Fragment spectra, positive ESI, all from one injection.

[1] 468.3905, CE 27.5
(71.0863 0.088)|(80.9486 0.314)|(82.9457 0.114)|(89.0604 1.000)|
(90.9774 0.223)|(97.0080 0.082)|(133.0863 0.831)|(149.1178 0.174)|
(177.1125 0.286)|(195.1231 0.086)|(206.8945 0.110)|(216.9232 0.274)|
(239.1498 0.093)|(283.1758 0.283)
Likely formula C24H50O7 ([M+NH4]+, ion C24H54NO7+). Eluted at 29.0 min.
Chance of each structure for C24H50O7 [M+NH4]+: Hexaethylene glycol monododecyl ether, CCCCCCCCCCCCOCCOCCOCCOCCOCCOCCO 0.29 | other 0.71
Annotated peaks: 71.0863 = C5H11+ | 149.1178 = C7H17O3+ | 195.1231 = C8H19O5+ | 239.1498 = C10H23O6+ | 283.1758 = C12H27O7+

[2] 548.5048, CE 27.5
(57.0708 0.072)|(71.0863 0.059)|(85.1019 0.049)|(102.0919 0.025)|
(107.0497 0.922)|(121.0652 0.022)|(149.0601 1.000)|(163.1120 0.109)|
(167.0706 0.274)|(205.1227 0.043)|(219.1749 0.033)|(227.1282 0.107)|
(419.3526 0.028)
Likely Irganox 1076, CCCCCCCCCCCCCCCCCCOC(=O)CCc1cc(C(C)(C)C)c(O)c(C(C)(C)C)c1 or a close isomer (C35H62O3, [M+NH4]+). Eluted at 29.0 min.
Chance of each structure for C35H62O3 [M+NH4]+: Irganox 1076, CCCCCCCCCCCCCCCCCCOC(=O)CCc1cc(C(C)(C)C)c(O)c(C(C)(C)C)c1 0.83 | other 0.17
Annotated peaks: 57.0708 = C4H9+ | 71.0863 = C5H11+ | 85.1019 = C6H13+ | 107.0497 = C7H7O+ | 149.0601 = C9H9O2+ | 163.1120 = C11H15O+ | 167.0706 = C9H11O3+ | 205.1227 = C13H17O2+

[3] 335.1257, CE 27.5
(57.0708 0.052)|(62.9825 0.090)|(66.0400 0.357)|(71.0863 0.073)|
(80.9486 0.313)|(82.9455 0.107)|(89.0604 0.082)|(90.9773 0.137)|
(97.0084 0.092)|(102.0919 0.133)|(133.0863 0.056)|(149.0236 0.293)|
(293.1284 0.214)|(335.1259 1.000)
Ion formula C19H20NaO4+; adduct and structure open. Another ion of the same compound would help confirm this. Eluted at 29.0 min.

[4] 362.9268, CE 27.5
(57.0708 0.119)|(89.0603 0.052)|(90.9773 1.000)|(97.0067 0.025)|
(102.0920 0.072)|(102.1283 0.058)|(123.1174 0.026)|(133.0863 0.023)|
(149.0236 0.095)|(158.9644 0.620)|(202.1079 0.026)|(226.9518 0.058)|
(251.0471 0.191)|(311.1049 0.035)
Likely salt cluster ion: C5H5O10Na6+. Eluted at 29.0 min.

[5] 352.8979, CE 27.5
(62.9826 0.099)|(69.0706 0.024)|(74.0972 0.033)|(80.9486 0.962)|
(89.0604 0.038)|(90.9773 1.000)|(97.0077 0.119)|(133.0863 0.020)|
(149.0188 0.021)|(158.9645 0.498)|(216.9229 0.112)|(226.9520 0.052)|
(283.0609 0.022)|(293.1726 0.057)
Reads as inorganic or metal-containing ion. Eluted at 29.0 min.

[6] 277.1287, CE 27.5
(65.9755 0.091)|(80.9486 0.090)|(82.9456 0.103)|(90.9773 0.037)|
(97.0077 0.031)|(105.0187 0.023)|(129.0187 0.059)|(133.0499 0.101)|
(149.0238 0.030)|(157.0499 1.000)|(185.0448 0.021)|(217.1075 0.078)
[M+H]+ of C12H20O7, probably Triethyl citrate, CCOC(=O)CC(O)(CC(=O)OCC)C(=O)OCC. Eluted at 29.1 min.
Chance of each structure for C12H20O7 [M+H]+: Triethyl citrate, CCOC(=O)CC(O)(CC(=O)OCC)C(=O)OCC 0.88 | other 0.12
Annotated peaks: 129.0187 = C5H5O4+ | 133.0499 = C5H9O4+ | 157.0499 = C7H9O4+ | 217.1075 = C10H17O5+ (loss of C2H4O2)

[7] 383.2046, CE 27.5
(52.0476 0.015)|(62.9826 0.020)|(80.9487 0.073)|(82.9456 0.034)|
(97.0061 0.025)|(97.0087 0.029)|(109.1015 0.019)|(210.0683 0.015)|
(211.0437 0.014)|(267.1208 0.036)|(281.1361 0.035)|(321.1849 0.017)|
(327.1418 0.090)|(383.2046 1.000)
[M+Na]+ of C18H32O7, probably Tributyl citrate, CCCCOC(=O)CC(O)(CC(=O)OCCCC)C(=O)OCCCC. Eluted at 29.1 min.

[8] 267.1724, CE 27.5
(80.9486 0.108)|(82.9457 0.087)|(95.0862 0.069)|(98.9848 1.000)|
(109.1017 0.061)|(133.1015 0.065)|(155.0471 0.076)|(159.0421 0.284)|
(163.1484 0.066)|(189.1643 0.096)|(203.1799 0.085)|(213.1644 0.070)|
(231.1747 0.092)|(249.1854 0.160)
Best ion formula, uncertain: C12H28O4P+. A better scan would help confirm this. The spectrum may be mixed. Eluted at 29.1 min.
Chance of each structure for C12H27O4P [M+H]+: Tributyl phosphate, CCCCOP(=O)(OCCCC)OCCCC 0.19 | Triisobutyl phosphate, CC(C)COP(=O)(OCC(C)C)OCC(C)C 0.05 | butyl 2-ethylhexyl hydrogen phosphate, CCCCOP(=O)(O)OCC(CC)CCCC 0.04 | other 0.72
Annotated peaks: 95.0862 = C7H11+ | 98.9848 = H4O4P+ | 109.1017 = C8H13+ | 133.1015 = C10H13+ | 155.0471 = C4H12O4P+ | 163.1484 = C12H19+

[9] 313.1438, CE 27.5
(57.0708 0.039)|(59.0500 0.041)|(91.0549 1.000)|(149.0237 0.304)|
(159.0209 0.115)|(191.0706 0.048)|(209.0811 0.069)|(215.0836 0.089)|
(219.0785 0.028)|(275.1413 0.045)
Likely Benzyl butyl phthalate, CCCCOC(=O)c1ccccc1C(=O)OCc1ccccc1 or a close isomer (C19H20O4, [M+H]+). Eluted at 29.1 min.
Chance of each structure for C19H20O4 [M+H]+: Benzyl butyl phthalate, CCCCOC(=O)c1ccccc1C(=O)OCc1ccccc1 0.83 | other 0.17
Annotated peaks: 59.0500 = C3H7O+ | 91.0549 = C7H7+ | 149.0237 = C8H5O3+ | 191.0706 = C11H11O3+ | 209.0811 = C11H13O4+

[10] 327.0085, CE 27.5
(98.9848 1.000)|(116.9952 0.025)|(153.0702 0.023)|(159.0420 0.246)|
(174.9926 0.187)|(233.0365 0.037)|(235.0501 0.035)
Best ion formula, uncertain: C9H19Cl3O4P+. Eluted at 29.1 min.

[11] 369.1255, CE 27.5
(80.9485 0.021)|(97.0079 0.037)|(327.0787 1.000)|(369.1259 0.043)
[M+H]+ of C21H21O4P; best candidate, uncertain: 2-Isopropylphenyl diphenyl phosphate, CC(C)c1ccccc1OP(=O)(Oc1ccccc1)Oc1ccccc1. Eluted at 29.1 min.
Chance of each structure for C21H21O4P [M+H]+: 2-Isopropylphenyl diphenyl phosphate, CC(C)c1ccccc1OP(=O)(Oc1ccccc1)Oc1ccccc1 0.57 | diphenyl (4-propan-2-ylphenyl) phosphate, CC(C)c1ccc(OP(=O)(Oc2ccccc2)Oc2ccccc2)cc1 0.16 | other 0.27
Annotated peaks: 327.0787 = C18H16O4P+ (loss of C3H6) | 369.1259 = precursor

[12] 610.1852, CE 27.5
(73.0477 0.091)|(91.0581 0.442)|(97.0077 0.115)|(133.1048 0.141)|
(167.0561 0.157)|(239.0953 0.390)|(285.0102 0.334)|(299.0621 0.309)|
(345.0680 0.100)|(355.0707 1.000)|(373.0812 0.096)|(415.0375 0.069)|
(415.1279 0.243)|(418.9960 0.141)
Reads as siloxane background ion. Eluted at 29.1 min.

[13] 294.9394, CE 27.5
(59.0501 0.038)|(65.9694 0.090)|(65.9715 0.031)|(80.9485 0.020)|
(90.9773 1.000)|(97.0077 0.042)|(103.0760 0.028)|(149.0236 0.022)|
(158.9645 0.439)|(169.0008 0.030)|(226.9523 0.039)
Reads as inorganic or metal-containing ion. Eluted at 29.1 min.

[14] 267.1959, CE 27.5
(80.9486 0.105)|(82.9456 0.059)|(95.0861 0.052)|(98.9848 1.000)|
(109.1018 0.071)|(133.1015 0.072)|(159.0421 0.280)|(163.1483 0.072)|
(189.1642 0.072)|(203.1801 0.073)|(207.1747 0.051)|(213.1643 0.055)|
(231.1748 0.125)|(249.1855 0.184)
Likely formula C16H26O3 ([M+H]+, ion C16H27O3+). Much of the strong signal is not assigned to this ion. The spectrum may be mixed. Eluted at 29.1 min.

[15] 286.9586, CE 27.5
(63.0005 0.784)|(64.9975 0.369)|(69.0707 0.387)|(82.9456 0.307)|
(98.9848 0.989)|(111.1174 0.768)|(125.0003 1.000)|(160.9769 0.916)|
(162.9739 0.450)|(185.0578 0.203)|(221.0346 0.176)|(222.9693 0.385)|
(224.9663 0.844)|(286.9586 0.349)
Ion formula C6H13Cl3O4P+; adduct and structure open. What was isolated is the M+2 isotope of that ion. Eluted at 29.1 min.

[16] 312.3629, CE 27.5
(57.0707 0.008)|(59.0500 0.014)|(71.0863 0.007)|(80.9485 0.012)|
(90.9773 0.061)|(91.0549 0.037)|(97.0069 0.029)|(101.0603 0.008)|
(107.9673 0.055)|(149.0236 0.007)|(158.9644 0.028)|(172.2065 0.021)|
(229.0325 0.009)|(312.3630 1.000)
Best ion formula, uncertain: C21H46N+. This spectrum alone may not be enough to confirm it. Eluted at 29.1 min.

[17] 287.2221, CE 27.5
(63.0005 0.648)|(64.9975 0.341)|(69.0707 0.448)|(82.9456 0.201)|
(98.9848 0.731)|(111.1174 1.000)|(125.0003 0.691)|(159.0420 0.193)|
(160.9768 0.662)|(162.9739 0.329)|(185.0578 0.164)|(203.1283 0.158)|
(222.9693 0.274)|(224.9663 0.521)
Likely formula C16H30O4 ([M+H]+, ion C16H31O4+). Much of the strong signal is not assigned to this ion. The spectrum may be mixed. Eluted at 29.1 min.

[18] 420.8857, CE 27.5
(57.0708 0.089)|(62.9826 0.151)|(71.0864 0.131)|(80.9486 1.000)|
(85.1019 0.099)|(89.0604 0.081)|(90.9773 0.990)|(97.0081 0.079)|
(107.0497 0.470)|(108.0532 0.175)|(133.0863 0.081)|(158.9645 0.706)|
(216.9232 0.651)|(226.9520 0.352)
Reads as inorganic or metal-containing ion. Eluted at 29.1 min.

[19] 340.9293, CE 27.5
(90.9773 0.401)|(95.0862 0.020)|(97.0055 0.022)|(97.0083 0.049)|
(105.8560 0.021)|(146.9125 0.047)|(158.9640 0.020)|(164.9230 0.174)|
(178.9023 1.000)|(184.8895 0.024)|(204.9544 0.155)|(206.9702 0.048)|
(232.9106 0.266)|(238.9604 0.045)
Reads as inorganic or metal-containing ion. Eluted at 29.1 min.

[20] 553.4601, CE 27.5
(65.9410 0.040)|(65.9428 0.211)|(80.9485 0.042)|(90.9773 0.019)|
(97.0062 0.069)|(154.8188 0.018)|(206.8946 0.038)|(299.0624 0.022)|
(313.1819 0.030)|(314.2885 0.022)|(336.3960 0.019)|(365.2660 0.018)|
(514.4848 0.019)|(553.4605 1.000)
Ion formula C35H62NaO3+; adduct and structure open. Another ion of the same compound would help confirm this. Eluted at 29.2 min.

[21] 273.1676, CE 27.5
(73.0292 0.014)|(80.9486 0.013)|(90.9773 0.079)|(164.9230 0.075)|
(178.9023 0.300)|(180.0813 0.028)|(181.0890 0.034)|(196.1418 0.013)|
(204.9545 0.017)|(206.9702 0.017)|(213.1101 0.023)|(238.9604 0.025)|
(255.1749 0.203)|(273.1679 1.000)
Ion formula C12H26NaO5+; adduct and structure open. Another ion of the same compound would help confirm this. The spectrum may be mixed. Eluted at 29.2 min.

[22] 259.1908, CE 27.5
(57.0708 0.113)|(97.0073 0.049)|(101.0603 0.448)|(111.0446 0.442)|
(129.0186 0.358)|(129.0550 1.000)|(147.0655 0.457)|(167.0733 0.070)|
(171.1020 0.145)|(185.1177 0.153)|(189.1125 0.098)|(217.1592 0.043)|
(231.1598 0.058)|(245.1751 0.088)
Likely formula C14H26O4 ([M+H]+, ion C14H27O4+). Eluted at 29.2 min.
Chance of each structure for C14H26O4 [M+H]+: Diisobutyl adipate, CC(C)COC(=O)CCCCC(=O)OCC(C)C 0.30 | dibutyladipate, CCCCOC(=O)CCCCC(=O)OCCCC 0.21 | other 0.49
Annotated peaks: 57.0708 = C4H9+ | 101.0603 = C5H9O2+ | 111.0446 = C6H7O2+ | 129.0550 = C6H9O3+ | 147.0655 = C6H11O4+ | 171.1020 = C9H15O3+ (loss of C5H12O) | 185.1177 = C10H17O3+ (loss of C4H10O) | 189.1125 = C9H17O4+ (loss of C5H10) | 231.1598 = C12H23O4+ (loss of C2H4) | 245.1751 = C13H25O4+ (loss of CH2)

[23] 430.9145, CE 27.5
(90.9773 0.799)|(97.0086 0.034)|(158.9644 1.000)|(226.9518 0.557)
Likely salt cluster ion: C6H6O12Na7+. Eluted at 29.2 min.

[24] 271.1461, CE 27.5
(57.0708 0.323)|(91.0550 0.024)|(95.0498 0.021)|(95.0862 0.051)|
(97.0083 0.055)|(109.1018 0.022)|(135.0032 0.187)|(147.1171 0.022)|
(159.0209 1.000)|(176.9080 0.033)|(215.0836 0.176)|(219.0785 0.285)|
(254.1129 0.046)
Best ion formula, uncertain: C14H24O3P+. This spectrum alone may not be enough to confirm it. The spectrum may be mixed. Eluted at 29.2 min.
Chance of each structure for C14H23O3P [M+H]+: (2,4-ditert-butylphenyl) dihydrogen phosphite, CC(C)(C)c1ccc(OP(O)O)c(C(C)(C)C)c1 0.23 | other 0.77
Annotated peaks: 57.0708 = C4H9+ | 95.0862 = C7H11+ | 159.0209 = C6H8O3P+ | 215.0836 = C10H16O3P+ (loss of C4H8)

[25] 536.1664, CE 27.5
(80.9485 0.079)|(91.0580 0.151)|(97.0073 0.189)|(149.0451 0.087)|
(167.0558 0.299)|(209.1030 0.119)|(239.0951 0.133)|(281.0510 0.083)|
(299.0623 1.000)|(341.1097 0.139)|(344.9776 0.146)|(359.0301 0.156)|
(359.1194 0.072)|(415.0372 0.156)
Reads as siloxane background ion. Eluted at 29.2 min.

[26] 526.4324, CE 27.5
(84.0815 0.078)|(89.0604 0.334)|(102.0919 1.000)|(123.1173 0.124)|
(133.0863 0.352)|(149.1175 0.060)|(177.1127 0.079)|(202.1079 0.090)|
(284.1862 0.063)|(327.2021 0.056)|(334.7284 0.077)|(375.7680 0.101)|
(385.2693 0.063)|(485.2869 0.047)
Ion formula C27H60NO8+; adduct and structure open. A better scan would help confirm this. The spectrum may be mixed. Eluted at 29.2 min.
Annotated peaks: 123.1173 = C9H15+ | 149.1175 = C7H17O3+ | 202.1079 = C9H16NO4+ | 284.1862 = C15H26NO4+ | 327.2021 = C14H31O8+

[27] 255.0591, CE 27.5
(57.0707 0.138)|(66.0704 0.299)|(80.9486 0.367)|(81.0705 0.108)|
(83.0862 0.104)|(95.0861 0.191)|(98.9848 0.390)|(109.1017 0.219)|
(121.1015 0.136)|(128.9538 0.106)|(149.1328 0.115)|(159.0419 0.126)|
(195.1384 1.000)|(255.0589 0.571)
Formula: undetermined. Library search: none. The spectrum may be mixed. Eluted at 29.2 min.

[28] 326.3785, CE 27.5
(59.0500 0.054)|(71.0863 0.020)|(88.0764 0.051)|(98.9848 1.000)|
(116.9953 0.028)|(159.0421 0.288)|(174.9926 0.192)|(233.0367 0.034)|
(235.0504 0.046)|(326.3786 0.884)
Best ion formula, uncertain: C22H48N+. Much of the strong signal is not assigned to this ion. Eluted at 29.2 min.

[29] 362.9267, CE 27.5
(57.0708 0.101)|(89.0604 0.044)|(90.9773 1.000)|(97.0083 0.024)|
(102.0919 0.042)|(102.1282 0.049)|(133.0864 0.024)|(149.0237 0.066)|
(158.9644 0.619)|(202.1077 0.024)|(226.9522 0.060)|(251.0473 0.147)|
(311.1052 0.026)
Likely salt cluster ion: C5H5O10Na6+. Eluted at 29.2 min.

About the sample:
Species: Homo sapiens
Instrument: Thermo Q Exactive Orbitrap
Extract: hexane phase
Method: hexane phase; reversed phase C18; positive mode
Treatment: adipogenic differentiation cocktail
Strain: TERT-hWA
Material: Adipocyte spheroids
Time: day 12
Study: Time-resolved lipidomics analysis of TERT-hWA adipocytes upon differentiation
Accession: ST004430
